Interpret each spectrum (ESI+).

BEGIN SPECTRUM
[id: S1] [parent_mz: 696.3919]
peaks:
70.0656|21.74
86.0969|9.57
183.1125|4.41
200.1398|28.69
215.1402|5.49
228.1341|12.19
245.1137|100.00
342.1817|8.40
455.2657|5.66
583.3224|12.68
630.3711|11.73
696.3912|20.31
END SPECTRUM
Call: By mass alone: 86.0969 C5H12N+, 70.0656 C4H8N+. Observed at 7.5 min.

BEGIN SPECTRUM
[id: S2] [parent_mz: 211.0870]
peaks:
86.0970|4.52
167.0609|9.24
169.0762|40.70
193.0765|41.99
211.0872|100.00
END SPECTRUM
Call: Tentatively 1-acetyl beta carboline, CC(=O)c1nccc2c1[nH]c1ccccc12 (C13H10N2O, [M+H]+). Estimated probability 0.57. Observed at 7.6 min.
Peak assignments: 167.0609 = C11H7N2+ (loss of C2H4O); 169.0762 = C11H9N2+ (loss of C2H2O); 193.0765 = C13H9N2+ (loss of H2O); 211.0872 = C13H11N2O+ precursor
Possible structures for C13H10N2O [M+H]+ (probability): 0.57 1-acetyl beta carboline, CC(=O)c1nccc2c1[nH]c1ccccc12; 0.04 1-(9H-pyrido[3,4-b]indol-3-yl)ethanone, CC(=O)c1cc2c(cn1)[nH]c1ccccc12; 0.39 something else

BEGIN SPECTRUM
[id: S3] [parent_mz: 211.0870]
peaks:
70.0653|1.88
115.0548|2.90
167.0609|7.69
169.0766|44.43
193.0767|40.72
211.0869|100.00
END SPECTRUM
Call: Tentatively 1-acetyl beta carboline, CC(=O)c1nccc2c1[nH]c1ccccc12 (C13H10N2O, [M+H]+). Estimated probability 0.57. Observed at 7.6 min.
Peak assignments: 115.0548 = C9H7+ (loss of C4H4N2O); 167.0609 = C11H7N2+ (loss of C2H4O); 169.0766 = C11H9N2+ (loss of C2H2O); 193.0767 = C13H9N2+ (loss of H2O); 211.0869 = C13H11N2O+ precursor
Possible structures for C13H10N2O [M+H]+ (probability): 0.57 1-acetyl beta carboline, CC(=O)c1nccc2c1[nH]c1ccccc12; 0.04 1-(9H-pyrido[3,4-b]indol-3-yl)ethanone, CC(=O)c1cc2c(cn1)[nH]c1ccccc12; 0.39 something else

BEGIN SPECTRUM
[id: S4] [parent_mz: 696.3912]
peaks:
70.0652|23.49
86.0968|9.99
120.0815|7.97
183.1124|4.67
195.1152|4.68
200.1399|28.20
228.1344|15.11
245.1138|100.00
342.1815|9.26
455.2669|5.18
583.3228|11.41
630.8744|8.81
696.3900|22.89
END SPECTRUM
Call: By mass alone: 86.0968 C5H12N+, 70.0652 C4H8N+. Observed at 7.7 min.

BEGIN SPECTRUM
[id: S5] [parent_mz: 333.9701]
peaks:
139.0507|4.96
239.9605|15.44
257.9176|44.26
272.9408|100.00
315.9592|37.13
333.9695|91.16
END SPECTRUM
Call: Reads as inorganic or metal-containing ion. Estimated probability 0.80. Observed at 7.9 min.

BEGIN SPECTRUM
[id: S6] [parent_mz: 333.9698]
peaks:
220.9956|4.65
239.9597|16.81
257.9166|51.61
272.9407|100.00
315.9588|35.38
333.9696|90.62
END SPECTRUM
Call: Reads as inorganic or metal-containing ion. Estimated probability 0.80. Observed at 8.0 min.

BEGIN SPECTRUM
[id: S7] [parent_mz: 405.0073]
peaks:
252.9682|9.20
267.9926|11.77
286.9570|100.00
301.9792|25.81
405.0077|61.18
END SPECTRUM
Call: Reads as inorganic or metal-containing ion. Estimated probability 0.80. Observed at 8.2 min.

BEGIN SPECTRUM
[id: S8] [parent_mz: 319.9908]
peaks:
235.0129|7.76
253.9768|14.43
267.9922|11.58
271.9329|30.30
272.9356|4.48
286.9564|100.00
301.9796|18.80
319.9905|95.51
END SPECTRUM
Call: Reads as inorganic or metal-containing ion. Estimated probability 0.80. Observed at 8.3 min.

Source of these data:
Source: Burkholderia cenocepacia
Mass spectrometer: impact II
This injection: strain: J21315; treatment: untreated control; extract: solid-phase extraction; time: 48 h; medium: LB
Data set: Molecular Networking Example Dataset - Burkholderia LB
